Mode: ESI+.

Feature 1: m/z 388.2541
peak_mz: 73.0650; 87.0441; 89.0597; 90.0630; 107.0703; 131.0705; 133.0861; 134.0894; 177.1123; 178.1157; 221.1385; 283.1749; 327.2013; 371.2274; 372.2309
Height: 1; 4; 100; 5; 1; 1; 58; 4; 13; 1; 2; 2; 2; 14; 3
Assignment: Likely Octaethylene glycol, OCCOCCOCCOCCOCCOCCOCCOCCO (C16H34O9, [M+NH4]+). Estimated probability 0.90. Retention time: 144 s.
Possible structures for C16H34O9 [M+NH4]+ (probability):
  Octaethylene glycol, OCCOCCOCCOCCOCCOCCOCCOCCO, p=0.90
  none of these, p=0.10

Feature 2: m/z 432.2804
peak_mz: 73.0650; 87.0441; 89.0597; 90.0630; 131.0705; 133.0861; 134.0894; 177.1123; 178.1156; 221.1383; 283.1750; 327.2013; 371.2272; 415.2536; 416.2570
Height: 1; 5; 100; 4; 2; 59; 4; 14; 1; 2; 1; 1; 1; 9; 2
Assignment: Likely Nonaethylene glycol, OCCOCCOCCOCCOCCOCCOCCOCCOCCO (C18H38O10, [M+NH4]+). Estimated probability 0.88. Retention time: 150 s.
Possible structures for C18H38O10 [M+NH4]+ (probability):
  Nonaethylene glycol, OCCOCCOCCOCCOCCOCCOCCOCCOCCO, p=0.88
  none of these, p=0.12

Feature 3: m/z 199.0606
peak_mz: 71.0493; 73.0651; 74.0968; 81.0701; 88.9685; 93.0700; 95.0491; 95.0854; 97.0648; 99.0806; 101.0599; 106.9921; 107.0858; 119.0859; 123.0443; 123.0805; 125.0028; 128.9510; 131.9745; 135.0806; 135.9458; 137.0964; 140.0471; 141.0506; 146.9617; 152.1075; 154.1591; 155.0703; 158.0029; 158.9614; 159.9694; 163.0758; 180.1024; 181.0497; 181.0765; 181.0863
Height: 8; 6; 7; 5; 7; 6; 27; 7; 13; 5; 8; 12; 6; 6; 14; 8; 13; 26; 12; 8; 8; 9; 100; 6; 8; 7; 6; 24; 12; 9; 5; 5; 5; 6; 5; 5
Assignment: Fragments: 155.0703 C8H11O3+, 95.0491 C6H7O+. Tentatively Syringic acid, COc1cc(C(=O)O)cc(OC)c1O or a related isomer (C9H10O5, [M+H]+). Estimated probability 0.53. Retention time: 141 s.
Possible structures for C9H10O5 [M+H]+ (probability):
  Syringic acid, COc1cc(C(=O)O)cc(OC)c1O, p=0.21
  3-Hydroxy-4,5-dimethoxybenzoic acid, COc1cc(C(=O)O)cc(O)c1OC, p=0.12
  none of these, p=0.67

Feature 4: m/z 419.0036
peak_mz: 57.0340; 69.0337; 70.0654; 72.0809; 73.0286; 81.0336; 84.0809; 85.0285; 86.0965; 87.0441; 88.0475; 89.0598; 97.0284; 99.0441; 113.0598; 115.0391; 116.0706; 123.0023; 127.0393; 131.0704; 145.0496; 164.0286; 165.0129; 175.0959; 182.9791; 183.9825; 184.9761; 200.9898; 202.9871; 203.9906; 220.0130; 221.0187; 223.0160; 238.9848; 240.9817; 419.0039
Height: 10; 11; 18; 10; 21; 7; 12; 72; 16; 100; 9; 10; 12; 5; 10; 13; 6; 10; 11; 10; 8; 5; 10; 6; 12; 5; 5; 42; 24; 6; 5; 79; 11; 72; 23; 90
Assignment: By mass alone: 115.0391 C5H7O3+, 97.0284 C5H5O2+, 87.0441 C4H7O2+, 86.0965 C5H12N+, 85.0285 C4H5O2+, 84.0809 C5H10N+, 73.0286 C3H5O2+, 70.0654 C4H8N+. Retention time: 146 s.

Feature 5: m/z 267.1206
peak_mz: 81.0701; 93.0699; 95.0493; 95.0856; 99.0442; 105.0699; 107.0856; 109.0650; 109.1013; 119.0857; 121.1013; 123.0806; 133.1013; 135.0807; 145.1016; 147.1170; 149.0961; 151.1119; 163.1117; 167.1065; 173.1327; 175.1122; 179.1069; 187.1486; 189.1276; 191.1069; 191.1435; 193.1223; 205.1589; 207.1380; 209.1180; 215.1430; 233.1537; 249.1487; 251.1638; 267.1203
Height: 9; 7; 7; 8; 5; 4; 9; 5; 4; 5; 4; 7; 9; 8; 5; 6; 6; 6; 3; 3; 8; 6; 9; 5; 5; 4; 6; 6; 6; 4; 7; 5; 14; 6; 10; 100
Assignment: C12H20NaO5+; most likely C12H20O5 as [M+Na]+. No structure assigned. A better scan would help confirm this. Estimated probability 0.81. Retention time: 139 s.

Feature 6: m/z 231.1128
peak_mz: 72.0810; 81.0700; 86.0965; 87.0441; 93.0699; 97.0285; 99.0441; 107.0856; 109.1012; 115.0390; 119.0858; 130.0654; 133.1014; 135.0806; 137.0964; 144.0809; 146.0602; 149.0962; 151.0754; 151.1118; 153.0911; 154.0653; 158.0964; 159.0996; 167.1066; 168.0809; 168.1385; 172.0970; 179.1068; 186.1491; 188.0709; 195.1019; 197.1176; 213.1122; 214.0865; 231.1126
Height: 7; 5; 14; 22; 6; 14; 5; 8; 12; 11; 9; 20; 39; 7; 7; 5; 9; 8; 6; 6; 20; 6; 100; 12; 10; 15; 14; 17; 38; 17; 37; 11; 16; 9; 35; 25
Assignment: Tentatively Tetrahydroharman-3-carboxylic acid, CC1NC(C(=O)O)Cc2c1[nH]c1ccccc21 (C13H14N2O2, [M+H]+). Estimated probability 0.60. Retention time: 141 s.
Possible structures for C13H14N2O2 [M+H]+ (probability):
  Tetrahydroharman-3-carboxylic acid, CC1NC(C(=O)O)Cc2c1[nH]c1ccccc21, p=0.60
  CC1c2c([nH]c3ccccc23)CNC1C(=O)O, p=0.05
  none of these, p=0.35

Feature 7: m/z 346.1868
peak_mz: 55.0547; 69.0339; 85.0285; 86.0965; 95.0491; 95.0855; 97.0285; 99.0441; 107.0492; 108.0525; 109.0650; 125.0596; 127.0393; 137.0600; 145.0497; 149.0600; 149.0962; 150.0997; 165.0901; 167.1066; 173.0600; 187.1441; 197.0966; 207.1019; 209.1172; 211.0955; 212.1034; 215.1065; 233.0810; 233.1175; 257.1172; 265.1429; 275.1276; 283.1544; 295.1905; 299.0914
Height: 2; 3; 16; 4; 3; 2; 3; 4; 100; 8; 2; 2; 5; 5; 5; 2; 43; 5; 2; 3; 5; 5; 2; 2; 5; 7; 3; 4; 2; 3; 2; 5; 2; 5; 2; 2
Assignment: Tentatively Rhododendrin, CC(CCc1ccc(O)cc1)OC1OC(CO)C(O)C(O)C1O or a related isomer (C16H24O7, [M+NH4]+). Class: Fatty Acyls. Estimated probability 0.67. Retention time: 151 s.
Possible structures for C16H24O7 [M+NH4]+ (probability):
  Rhododendrin, CC(CCc1ccc(O)cc1)OC1OC(CO)C(O)C(O)C1O, p=0.67
  CC(O)CCc1ccc(OC2OC(CO)C(O)C(O)C2O)cc1, p=0.06
  none of these, p=0.27

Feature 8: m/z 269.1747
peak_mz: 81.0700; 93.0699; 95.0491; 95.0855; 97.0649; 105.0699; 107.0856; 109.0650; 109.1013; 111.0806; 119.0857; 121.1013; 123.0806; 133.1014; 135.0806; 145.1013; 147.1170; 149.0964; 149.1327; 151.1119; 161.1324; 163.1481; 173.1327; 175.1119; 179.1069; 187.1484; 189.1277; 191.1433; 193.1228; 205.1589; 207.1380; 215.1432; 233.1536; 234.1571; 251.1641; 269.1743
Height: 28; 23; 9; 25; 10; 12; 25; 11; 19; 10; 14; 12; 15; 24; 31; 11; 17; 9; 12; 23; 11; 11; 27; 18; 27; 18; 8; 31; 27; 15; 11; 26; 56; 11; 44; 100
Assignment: Losses from the precursor: H2O to 251.1641, 2 H2O to 233.1536, 3 H2O to 215.1432, CH2O2 + H2O to 205.1589. By mass alone: 151.1119 C10H15O+, 135.0806 C9H11O+, 133.1014 C10H13+, 109.1013 C8H13+, 107.0856 C8H11+, 95.0855 C7H11+, 93.0699 C7H9+, 81.0700 C6H9+. Retention time: 140 s.

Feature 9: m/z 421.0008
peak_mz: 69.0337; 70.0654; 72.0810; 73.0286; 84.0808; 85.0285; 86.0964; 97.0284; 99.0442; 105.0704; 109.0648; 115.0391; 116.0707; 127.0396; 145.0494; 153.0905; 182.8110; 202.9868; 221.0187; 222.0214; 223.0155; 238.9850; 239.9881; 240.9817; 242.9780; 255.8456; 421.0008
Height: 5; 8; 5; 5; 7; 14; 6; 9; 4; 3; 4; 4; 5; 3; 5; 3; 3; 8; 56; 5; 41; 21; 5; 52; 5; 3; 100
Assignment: By mass alone: 116.0707 C5H10NO2+, 97.0284 C5H5O2+, 86.0964 C5H12N+, 85.0285 C4H5O2+, 84.0808 C5H10N+, 73.0286 C3H5O2+, 70.0654 C4H8N+, 69.0337 C4H5O+. Retention time: 145 s.

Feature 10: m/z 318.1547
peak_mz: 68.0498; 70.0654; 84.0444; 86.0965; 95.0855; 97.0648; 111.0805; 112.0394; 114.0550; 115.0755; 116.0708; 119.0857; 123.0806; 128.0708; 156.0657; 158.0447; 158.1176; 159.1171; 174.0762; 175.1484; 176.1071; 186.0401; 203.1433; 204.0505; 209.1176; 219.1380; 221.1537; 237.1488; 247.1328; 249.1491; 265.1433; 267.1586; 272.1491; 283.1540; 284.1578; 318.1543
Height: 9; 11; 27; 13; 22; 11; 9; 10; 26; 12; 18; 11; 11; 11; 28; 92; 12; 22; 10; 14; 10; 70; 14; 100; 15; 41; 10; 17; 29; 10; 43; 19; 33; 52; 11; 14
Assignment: Best ion formula, uncertain: C14H24NO7+. Estimated probability 0.58. Retention time: 143 s.

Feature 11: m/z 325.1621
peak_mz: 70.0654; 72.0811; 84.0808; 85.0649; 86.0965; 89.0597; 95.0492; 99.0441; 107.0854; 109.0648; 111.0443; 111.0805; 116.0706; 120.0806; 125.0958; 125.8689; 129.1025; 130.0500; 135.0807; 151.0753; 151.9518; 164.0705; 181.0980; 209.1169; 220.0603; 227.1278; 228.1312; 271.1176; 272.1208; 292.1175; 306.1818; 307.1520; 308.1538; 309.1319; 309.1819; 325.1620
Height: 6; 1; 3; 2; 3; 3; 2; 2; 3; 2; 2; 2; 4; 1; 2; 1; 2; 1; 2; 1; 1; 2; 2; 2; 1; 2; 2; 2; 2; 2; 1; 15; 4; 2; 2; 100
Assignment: Tentative formulas, best first: C13H21N6O4+ 0.84. Top candidate: [M+H]+ of C13H20N6O4. Under C13H21N6O4+: assigned ions: 307.1520 C13H19N6O3+, 70.0654 C4H8N+. Losses from the precursor: H2O to 307.1520. Retention time: 140 s.

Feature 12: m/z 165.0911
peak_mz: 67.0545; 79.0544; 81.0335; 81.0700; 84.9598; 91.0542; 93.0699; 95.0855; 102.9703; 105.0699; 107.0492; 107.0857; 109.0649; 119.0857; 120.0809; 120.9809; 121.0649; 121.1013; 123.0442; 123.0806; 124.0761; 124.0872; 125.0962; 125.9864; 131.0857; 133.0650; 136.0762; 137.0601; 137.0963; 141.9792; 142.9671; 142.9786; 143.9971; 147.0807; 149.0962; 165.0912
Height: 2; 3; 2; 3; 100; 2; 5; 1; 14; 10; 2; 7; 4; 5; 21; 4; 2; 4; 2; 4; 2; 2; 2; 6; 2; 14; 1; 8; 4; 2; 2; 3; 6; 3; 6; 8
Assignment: Losses from the precursor: CH4O to 133.0650, C2H4O2 to 105.0699. By mass alone: 149.0962 C10H13O+, 137.0601 C8H9O2+, 120.0809 C8H10N+, 119.0857 C9H11+, 107.0857 C8H11+, 105.0699 C8H9+, 93.0699 C7H9+. Retention time: 143 s.

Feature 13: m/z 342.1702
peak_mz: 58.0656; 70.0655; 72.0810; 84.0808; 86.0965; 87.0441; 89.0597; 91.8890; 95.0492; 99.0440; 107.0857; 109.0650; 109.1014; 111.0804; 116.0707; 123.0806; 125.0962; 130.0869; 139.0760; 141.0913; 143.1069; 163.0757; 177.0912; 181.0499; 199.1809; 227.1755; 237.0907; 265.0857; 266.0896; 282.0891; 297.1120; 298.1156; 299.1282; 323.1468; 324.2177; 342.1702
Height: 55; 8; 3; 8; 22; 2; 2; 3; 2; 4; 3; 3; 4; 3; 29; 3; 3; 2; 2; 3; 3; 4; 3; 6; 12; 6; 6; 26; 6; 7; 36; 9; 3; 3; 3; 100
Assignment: Fragments: 297.1120 C18H17O4+, 265.0857 C17H13O3+, 116.0707 C5H10NO2+, 86.0965 C5H12N+, 84.0808 C5H10N+, 58.0656 C3H8N+. Ion formula C20H24NO4+; adduct and structure open. Class: Aporphines. Estimated probability 1.00. Retention time: 149 s.
Possible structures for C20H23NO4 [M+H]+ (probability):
  Magnoflorine, COc1cc2c3c(c1[O-])-c1c(ccc(OC)c1O)CC3[N+](C)(C)CC2, p=0.30
  none of these, p=0.70

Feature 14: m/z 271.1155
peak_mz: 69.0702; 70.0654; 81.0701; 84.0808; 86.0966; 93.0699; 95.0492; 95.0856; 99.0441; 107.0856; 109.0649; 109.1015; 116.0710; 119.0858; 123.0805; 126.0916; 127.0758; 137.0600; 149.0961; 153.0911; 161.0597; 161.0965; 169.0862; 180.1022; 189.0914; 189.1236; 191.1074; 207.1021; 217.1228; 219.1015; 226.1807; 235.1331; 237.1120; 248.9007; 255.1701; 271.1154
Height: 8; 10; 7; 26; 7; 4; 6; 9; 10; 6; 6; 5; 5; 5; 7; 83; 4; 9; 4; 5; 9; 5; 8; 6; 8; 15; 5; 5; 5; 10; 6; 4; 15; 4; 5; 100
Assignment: By mass alone: 126.0916 C7H12NO+, 99.0441 C5H7O2+, 95.0856 C7H11+, 86.0966 C5H12N+, 84.0808 C5H10N+, 81.0701 C6H9+, 70.0654 C4H8N+, 69.0702 C5H9+. Retention time: 150 s.

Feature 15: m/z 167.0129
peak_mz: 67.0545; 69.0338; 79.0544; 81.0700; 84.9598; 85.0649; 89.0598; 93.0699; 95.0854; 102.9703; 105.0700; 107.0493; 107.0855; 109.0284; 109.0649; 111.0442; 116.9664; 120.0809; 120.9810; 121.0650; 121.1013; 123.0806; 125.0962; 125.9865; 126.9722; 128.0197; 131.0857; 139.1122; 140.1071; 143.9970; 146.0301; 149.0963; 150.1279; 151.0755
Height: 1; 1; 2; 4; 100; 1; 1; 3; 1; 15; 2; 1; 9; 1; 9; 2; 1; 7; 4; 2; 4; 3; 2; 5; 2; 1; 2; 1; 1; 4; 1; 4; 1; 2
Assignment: Reads as calcium adduct ion (CaC5H7N2O2+). Estimated probability 0.54. Retention time: 141 s.

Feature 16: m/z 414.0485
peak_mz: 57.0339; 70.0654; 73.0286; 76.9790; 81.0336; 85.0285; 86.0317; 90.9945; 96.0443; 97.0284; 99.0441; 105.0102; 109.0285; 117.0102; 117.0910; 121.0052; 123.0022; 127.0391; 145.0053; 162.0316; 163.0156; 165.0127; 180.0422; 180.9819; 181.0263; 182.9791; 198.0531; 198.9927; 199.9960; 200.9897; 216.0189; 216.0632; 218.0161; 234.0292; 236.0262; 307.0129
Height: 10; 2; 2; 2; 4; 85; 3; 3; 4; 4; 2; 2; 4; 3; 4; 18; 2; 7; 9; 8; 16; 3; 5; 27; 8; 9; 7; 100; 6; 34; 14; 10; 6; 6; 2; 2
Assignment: [M+NH4]+ of C12H19Cl3O8; probably Sucralose, OCC1OC(OC2(CCl)OC(CCl)C(O)C2O)C(O)C(O)C1Cl or a near isomer. Estimated probability 0.88. Retention time: 144 s.
Possible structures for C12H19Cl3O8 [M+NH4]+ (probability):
  Sucralose, OCC1OC(OC2(CCl)OC(CCl)C(O)C2O)C(O)C(O)C1Cl, p=0.46
  OCC1OC(CCl)(OC2OC(CCl)C(Cl)C(O)C2O)C(O)C1O, p=0.08
  OC1C(CCl)OC(OC2(CCl)OC(CCl)C(O)C2O)C(O)C1O, p=0.06
  OCC1(OC2OC(CCl)C(Cl)C(O)C2O)OC(CCl)C(O)C1O, p=0.05
  none of these, p=0.35

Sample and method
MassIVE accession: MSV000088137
